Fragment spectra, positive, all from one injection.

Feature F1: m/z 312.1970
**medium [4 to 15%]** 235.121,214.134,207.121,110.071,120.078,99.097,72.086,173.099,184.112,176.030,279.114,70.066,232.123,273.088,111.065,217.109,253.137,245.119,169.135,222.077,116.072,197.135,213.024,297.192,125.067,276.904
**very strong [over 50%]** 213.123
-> Ion formula probably C20H26NO2+. This scan alone may not settle the call. Much of the strong signal is not assigned to this ion. Retention time: 112 s.

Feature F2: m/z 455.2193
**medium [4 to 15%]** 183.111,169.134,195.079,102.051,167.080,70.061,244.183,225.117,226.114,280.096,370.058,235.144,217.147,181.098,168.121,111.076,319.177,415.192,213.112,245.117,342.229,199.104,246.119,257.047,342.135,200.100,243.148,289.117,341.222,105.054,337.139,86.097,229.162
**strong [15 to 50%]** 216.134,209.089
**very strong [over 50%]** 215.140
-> Likely formula C20H30N4O8 ([M+H]+, ion C20H31N4O8+). This scan alone may not settle the call. (p = 0.74). Retention time: 121 s.
Possible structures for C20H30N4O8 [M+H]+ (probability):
CC(C)C(NC(=O)C1CCCN1C(=O)C(CCC(=O)O)NC(=O)C1CCC(=O)N1)C(=O)O (in silico) (16%)
none of these (84%)

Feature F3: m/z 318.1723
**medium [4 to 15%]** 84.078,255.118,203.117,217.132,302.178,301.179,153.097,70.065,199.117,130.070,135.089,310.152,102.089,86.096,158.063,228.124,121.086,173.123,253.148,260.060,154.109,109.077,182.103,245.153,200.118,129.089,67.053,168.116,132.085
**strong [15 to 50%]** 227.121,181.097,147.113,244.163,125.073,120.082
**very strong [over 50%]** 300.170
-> Ion formula probably C18H24NO4+. This scan alone may not settle the call. Much of the strong signal is not assigned to this ion. Retention time: 131 s.

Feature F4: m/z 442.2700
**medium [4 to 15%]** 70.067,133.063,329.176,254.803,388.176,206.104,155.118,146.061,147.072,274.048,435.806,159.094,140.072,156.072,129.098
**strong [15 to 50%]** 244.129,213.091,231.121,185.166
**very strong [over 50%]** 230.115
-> Likely formula C20H35N5O6 ([M+H]+, ion C20H36N5O6+). (p = 0.81). Retention time: 106 s.
Possible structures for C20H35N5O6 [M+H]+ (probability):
CCC(C)C(N)C(=O)NC(C(=O)N1CCCC1C(=O)NC(CC(N)=O)C(=O)O)C(C)C (in silico) (6%)
CC(C)CC(N)C(=O)NC(C(=O)N1CCCC1C(=O)NC(CC(N)=O)C(=O)O)C(C)C (in silico) (4%)
none of these (90%)

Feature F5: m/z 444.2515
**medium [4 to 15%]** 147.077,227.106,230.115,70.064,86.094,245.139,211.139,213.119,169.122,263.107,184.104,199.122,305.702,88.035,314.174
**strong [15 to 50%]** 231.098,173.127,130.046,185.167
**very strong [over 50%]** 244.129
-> Likely formula C19H33N5O7 ([M+H]+, ion C19H34N5O7+). This scan alone may not settle the call. (p = 0.72). Retention time: 119 s.
Possible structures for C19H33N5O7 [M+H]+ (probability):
CC(C)C(NC(=O)C(N)C(C)O)C(=O)N1CCCC1C(=O)NC(CCC(N)=O)C(=O)O (in silico) (6%)
CCC(C)C(NC(=O)C(N)CO)C(=O)N1CCCC1C(=O)NC(CCC(N)=O)C(=O)O (in silico) (4%)
none of these (90%)

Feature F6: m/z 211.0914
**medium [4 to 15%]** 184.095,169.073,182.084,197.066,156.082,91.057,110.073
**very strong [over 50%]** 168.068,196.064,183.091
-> Ion formula probably C10H15N2OS+. Another ion of the same compound would help confirm this. Retention time: 110 s.

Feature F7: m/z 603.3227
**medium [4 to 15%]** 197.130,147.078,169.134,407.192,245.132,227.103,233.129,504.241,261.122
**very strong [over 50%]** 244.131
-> [M+H]+ of C29H42N6O8; probably CC(C)C(N)C(=O)N1CCCC1C(=O)NC(Cc1ccc(O)cc1)C(=O)N1CCCC1C(=O)NC(CCC(N)=O)C(=O)O or a near isomer. (p = 0.78). Retention time: 129 s.
Possible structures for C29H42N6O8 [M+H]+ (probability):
CC(C)C(N)C(=O)N1CCCC1C(=O)NC(Cc1ccc(O)cc1)C(=O)N1CCCC1C(=O)NC(CCC(N)=O)C(=O)O (78%)
none of these (22%)

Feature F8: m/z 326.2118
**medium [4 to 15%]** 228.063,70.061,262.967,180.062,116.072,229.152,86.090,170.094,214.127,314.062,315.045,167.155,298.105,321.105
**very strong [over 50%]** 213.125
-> Ion formula probably C16H28N3O4+. This scan alone may not settle the call. (p = 0.79). Retention time: 97 s.
Possible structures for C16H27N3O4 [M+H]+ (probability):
Ile-Pro-Pro, CCC(C)C(N)C(=O)N1CCCC1C(=O)N1CCCC1C(=O)O (22%)
Leu-Pro-Pro, CC(C)CC(N)C(=O)N1CCCC1C(=O)N1CCCC1C(=O)O (20%)
Pro-Ile-Pro, CCC(C)C(NC(=O)C1CCCN1)C(=O)N1CCCC1C(=O)O (3%)
none of these (55%)

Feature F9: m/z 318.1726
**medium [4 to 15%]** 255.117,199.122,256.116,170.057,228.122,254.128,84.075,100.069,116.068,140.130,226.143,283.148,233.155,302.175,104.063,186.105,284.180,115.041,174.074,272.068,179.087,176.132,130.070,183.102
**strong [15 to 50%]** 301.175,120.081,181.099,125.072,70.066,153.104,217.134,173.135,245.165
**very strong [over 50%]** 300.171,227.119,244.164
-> Ion formula probably C18H24NO4+. This scan alone may not settle the call. Much of the strong signal is not assigned to this ion. Retention time: 129 s.

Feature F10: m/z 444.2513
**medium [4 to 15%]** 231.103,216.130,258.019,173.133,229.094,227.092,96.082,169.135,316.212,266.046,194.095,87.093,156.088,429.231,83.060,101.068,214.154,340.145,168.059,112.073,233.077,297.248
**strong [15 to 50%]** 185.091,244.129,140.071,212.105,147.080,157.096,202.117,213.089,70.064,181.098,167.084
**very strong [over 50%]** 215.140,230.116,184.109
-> Likely formula C19H33N5O7 ([M+H]+, ion C19H34N5O7+). This scan alone may not settle the call. (p = 0.76). Retention time: 102 s.
Possible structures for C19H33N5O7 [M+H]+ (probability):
CC(C)C(NC(=O)C1CCCN1C(=O)C(NC(=O)C(N)CCC(N)=O)C(C)O)C(=O)O (in silico) (10%)
none of these (90%)

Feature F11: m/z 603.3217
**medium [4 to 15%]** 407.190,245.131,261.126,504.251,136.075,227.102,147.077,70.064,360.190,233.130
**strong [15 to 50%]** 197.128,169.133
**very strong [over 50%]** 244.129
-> [M+H]+ of C29H42N6O8; probably CC(C)C(N)C(=O)N1CCCC1C(=O)NC(Cc1ccc(O)cc1)C(=O)N1CCCC1C(=O)NC(CCC(N)=O)C(=O)O or a near isomer. Likely class: Polypeptides. (p = 0.76). Retention time: 127 s.
Possible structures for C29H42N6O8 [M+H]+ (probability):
CC(C)C(N)C(=O)N1CCCC1C(=O)NC(Cc1ccc(O)cc1)C(=O)N1CCCC1C(=O)NC(CCC(N)=O)C(=O)O (76%)
none of these (24%)

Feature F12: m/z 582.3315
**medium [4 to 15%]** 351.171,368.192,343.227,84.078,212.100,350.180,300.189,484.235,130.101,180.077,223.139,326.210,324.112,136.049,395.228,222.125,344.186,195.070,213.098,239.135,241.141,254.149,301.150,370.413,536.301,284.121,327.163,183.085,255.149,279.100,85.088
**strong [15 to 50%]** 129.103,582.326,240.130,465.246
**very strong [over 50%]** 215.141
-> Likely formula C26H43N7O8 ([M+H]+, ion C26H44N7O8+). This scan alone may not settle the call. (p = 0.71). Retention time: 110 s.

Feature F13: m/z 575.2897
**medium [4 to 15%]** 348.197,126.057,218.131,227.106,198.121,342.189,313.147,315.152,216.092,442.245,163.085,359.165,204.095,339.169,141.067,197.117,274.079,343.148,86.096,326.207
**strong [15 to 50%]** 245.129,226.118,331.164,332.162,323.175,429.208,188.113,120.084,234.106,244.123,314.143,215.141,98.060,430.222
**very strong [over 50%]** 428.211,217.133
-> [M+H]+ of C27H38N6O8; a weak lead is NC(=O)CCC(NC(=O)C1CCCN1C(=O)C1CCCN1C(=O)C(N)Cc1ccccc1)C(=O)NC(CO)C(=O)O or something close to it. This scan alone may not settle the call. (p = 0.58). Retention time: 117 s.
Possible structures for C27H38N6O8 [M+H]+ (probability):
NC(=O)CCC(NC(=O)C1CCCN1C(=O)C1CCCN1C(=O)C(N)Cc1ccccc1)C(=O)NC(CO)C(=O)O (58%)
none of these (42%)

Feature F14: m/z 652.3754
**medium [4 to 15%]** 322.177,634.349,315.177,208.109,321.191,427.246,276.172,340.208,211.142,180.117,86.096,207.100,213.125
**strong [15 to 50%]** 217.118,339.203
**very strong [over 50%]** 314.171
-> Likely formula C30H49N7O9 ([M+H]+, ion C30H50N7O9+). Likely class: Polypeptides. (p = 0.90). Retention time: 129 s.
Possible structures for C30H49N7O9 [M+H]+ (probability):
CC(C)CC(NC(=O)C1CCCN1C(=O)C(N)CCC(N)=O)C(=O)N1CCCC1C(=O)N1CCCC1C(=O)NC(C(=O)O)C(C)O (in silico) (13%)
none of these (87%)

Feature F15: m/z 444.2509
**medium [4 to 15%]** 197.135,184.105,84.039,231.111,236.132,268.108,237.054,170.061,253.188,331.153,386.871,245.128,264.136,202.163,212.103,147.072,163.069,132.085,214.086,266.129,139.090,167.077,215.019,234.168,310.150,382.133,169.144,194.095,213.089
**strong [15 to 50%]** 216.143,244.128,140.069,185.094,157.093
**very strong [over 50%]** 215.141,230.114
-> Likely formula C19H33N5O7 ([M+H]+, ion C19H34N5O7+). This scan alone may not settle the call. (p = 0.71). Retention time: 100 s.

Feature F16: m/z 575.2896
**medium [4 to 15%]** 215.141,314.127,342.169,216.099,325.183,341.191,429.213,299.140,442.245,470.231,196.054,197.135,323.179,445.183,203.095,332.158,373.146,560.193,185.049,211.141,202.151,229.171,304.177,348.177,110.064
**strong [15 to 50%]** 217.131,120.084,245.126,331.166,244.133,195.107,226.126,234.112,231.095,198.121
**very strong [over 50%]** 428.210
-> [M+H]+ of C27H38N6O8; a weak lead is NC(=O)CCC(NC(=O)C1CCCN1C(=O)C1CCCN1C(=O)C(N)Cc1ccccc1)C(=O)NC(CO)C(=O)O or something close to it. This scan alone may not settle the call. (p = 0.66). Retention time: 119 s.
Possible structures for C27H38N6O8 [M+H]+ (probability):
NC(=O)CCC(NC(=O)C1CCCN1C(=O)C1CCCN1C(=O)C(N)Cc1ccccc1)C(=O)NC(CO)C(=O)O (66%)
none of these (34%)

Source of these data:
Source: Pseudomonas aeruginosa
MS platform: microTOF LC
Extract: ethyl acetate/methanol
Strain: PA14
Genotype: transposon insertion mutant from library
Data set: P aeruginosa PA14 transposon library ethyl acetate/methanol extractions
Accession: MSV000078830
